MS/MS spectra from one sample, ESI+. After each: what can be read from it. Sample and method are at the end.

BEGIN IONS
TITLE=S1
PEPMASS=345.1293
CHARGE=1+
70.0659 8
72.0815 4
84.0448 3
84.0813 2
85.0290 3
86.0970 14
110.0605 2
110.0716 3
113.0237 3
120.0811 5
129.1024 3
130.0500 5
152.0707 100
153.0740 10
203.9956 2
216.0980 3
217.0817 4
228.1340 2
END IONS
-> [M+NH4]+ of C14H17NO8; a weak lead is Acetaminophen glucuronide, CC(=O)Nc1ccc(OC2OC(C(=O)O)C(O)C(O)C2O)cc1 or something close to it. Likely class: Organooxygen compounds. (p = 0.63). Retention 28 s.
Structure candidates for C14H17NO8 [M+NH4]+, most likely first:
  63% Acetaminophen glucuronide, CC(=O)Nc1ccc(OC2OC(C(=O)O)C(O)C(O)C2O)cc1
  37% other
Peak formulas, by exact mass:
  70.0659 C4H8N+
  86.0970 C5H12N+
  120.0811 C8H10N+
  130.0500 C5H8NO3+
  152.0707 C8H10NO2+ (loss of C6H11NO6)

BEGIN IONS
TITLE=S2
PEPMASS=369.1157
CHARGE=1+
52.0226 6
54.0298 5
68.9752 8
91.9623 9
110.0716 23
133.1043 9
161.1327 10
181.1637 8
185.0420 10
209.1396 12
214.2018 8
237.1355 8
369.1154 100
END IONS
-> Composition C15H22NaO9+; not identified further. A better scan would help confirm this. Retention 44 s.

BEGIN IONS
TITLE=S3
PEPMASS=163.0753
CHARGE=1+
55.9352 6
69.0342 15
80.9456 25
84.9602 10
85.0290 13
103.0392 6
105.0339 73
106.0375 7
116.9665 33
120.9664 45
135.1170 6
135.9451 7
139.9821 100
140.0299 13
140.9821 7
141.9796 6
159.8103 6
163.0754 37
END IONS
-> Composition C10H11O2+; not identified further. A better scan would help confirm this. Some main peaks are unassigned, so the spectrum may be mixed. Retention 50 s.

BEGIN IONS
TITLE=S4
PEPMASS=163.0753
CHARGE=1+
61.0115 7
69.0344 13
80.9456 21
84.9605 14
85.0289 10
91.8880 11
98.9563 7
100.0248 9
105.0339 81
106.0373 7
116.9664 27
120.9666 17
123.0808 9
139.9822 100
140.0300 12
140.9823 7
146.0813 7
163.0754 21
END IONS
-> Composition C10H11O2+; not identified further. A better scan would help confirm this. Some main peaks are unassigned, so the spectrum may be mixed. Retention 90 s.

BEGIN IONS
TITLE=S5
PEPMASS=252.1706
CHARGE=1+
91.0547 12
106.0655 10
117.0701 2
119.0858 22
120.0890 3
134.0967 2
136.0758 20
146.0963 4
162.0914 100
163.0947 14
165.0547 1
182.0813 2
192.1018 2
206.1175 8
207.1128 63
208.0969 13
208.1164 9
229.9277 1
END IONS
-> Ion formula probably C13H22N3O2+. This ion alone may not settle the call. (p = 0.79). Retention 116 s.
Peak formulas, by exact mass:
  91.0547 C7H7+ (loss of C6H15N3O2)
  106.0655 C7H8N+ (loss of C6H14N2O2)
  119.0858 C9H11+ (loss of C4H11N3O2)
  136.0758 C8H10NO+ (loss of C5H12N2O)
  162.0914 C10H12NO+ (loss of C3H10N2O)
  206.1175 C12H16NO2+ (loss of CH6N2)
  207.1128 C11H15N2O2+ (loss of C2H7N)

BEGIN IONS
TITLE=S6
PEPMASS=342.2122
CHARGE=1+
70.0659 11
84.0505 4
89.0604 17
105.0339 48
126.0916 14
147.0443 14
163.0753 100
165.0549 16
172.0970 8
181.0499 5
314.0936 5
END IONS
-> C14H32NO8+; most likely C14H28O8 as [M+NH4]+. No structure assigned. A better scan would help confirm this. (p = 0.75). Retention 122 s.
Peak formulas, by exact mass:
  89.0604 C4H9O2+
  105.0339 C7H5O+
  147.0443 C9H7O2+ (loss of C5H25NO6)
  163.0753 C10H11O2+ (loss of C4H21NO6)
  165.0549 C9H9O3+ (loss of C5H23NO5)
  172.0970 C8H14NO3+ (loss of C6H18O5)
  181.0499 C9H9O4+ (loss of C5H23NO4)

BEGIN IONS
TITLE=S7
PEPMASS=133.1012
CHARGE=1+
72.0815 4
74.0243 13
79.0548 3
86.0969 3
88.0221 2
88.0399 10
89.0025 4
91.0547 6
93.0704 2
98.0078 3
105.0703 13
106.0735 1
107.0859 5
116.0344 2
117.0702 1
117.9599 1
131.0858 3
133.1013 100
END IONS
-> Mass differences fit C2H4 to 105.0703, C3H6 to 91.0547. Small ions: 131.0858 C10H11+, 117.0702 C9H9+, 107.0859 C8H11+, 105.0703 C8H9+, 93.0704 C7H9+, 91.0547 C7H7+, 79.0548 C6H7+. Retention 174 s.

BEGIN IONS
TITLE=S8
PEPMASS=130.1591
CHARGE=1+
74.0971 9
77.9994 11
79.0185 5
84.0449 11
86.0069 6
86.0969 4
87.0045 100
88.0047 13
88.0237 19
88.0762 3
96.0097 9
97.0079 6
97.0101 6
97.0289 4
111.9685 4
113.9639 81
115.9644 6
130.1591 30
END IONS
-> Composition C8H20N+; not identified further. A better scan would help confirm this. Some main peaks are unassigned, so the spectrum may be mixed. Retention 222 s.

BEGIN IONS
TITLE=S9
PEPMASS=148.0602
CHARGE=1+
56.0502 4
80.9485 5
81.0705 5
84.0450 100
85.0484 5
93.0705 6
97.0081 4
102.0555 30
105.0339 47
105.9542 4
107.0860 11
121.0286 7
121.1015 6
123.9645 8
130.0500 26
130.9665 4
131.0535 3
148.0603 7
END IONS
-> Likely glutamic acid, NC(CCC(=O)O)C(=O)O (C5H9NO4, [M+H]+). Likely class: Carboxylic acids and derivatives. (p = 0.86). Retention 230 s.
Structure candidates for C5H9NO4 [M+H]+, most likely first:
  86% glutamic acid, NC(CCC(=O)O)C(=O)O
  14% other
Peak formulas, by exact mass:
  56.0502 C3H6N+ (loss of C2H4O4)
  84.0450 C4H6NO+ (loss of CH2O2 + H2O)
  102.0555 C4H8NO2+ (loss of CH2O2)
  130.0500 C5H8NO3+ (loss of H2O)
  148.0603 precursor

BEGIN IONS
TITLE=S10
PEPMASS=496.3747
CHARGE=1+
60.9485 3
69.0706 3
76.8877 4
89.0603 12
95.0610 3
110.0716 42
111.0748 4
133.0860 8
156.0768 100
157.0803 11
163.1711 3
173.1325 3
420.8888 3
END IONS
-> Candidate ion formulas, none certain: C27H50N3O5+ 0.67. Top candidate: [M+H]+ of C27H49N3O5. Under C27H50N3O5+: peaks explained: 156.0768 C6H10N3O2+, 110.0716 C5H8N3+. Retention 280 s.

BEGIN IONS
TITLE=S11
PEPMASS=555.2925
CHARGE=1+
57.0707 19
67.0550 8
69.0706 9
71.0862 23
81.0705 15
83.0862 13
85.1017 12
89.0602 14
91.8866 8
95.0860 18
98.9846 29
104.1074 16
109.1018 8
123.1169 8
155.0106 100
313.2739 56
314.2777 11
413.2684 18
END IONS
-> Probably LPI 16:0, C25H49O12P, as [M+H-H2O]+. (p = 0.78). Retention 316 s.
Peak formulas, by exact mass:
  57.0707 C4H9+
  67.0550 C5H7+
  69.0706 C5H9+
  71.0862 C5H11+
  81.0705 C6H9+
  83.0862 C6H11+
  85.1017 C6H13+
  89.0602 C4H9O2+
  95.0860 C7H11+
  98.9846 H4O4P+
  109.1018 C8H13+
  123.1169 C9H15+
  155.0106 C3H8O5P+
  313.2739 C19H37O3+
  413.2684 C19H42O7P+ (loss of C6H6O4)

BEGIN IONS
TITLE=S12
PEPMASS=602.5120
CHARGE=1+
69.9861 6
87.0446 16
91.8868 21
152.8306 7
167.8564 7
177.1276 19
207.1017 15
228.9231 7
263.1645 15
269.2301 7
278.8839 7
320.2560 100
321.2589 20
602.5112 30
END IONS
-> Small ions: 87.0446 C4H7O2+. Candidate ion formulas, none certain: C36H69NNaO4+ 0.08. Retention 440 s.

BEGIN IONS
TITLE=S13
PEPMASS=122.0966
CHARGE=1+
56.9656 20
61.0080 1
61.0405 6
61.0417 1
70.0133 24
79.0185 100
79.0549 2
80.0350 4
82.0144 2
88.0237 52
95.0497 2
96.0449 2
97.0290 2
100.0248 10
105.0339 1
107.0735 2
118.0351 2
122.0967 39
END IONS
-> Ion formula probably C8H12N+. This spectrum alone may not be enough to confirm it. Some main peaks are unassigned, so the spectrum may be mixed. Retention 533 s.

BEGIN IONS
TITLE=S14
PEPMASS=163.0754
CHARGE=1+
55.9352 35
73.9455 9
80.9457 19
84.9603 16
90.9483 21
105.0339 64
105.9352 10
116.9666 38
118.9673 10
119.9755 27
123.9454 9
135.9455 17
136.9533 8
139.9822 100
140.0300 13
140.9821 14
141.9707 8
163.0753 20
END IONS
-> Ion formula probably C10H11O2+. This spectrum alone may not be enough to confirm it. Some main peaks are unassigned, so the spectrum may be mixed. Retention 555 s.

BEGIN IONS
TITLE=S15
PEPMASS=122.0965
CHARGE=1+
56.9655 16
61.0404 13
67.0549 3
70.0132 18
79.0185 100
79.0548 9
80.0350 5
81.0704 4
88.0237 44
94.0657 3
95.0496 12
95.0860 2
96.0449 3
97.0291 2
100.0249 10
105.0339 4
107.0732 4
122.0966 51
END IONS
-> Ion formula probably C8H12N+. This spectrum alone may not be enough to confirm it. Some main peaks are unassigned, so the spectrum may be mixed. Retention 572 s.

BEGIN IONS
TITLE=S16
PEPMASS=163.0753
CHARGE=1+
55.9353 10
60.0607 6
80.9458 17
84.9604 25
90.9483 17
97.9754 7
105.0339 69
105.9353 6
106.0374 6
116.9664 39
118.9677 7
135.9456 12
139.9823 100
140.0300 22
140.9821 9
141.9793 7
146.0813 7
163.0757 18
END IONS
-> Ion formula probably C10H11O2+. This spectrum alone may not be enough to confirm it. Some main peaks are unassigned, so the spectrum may be mixed. Retention 588 s.

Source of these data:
Organism or sample type: Homo sapiens
Mass spectrometer: Q Exactive
Study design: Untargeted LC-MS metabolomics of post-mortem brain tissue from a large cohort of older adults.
Material: brain tissue
Dataset: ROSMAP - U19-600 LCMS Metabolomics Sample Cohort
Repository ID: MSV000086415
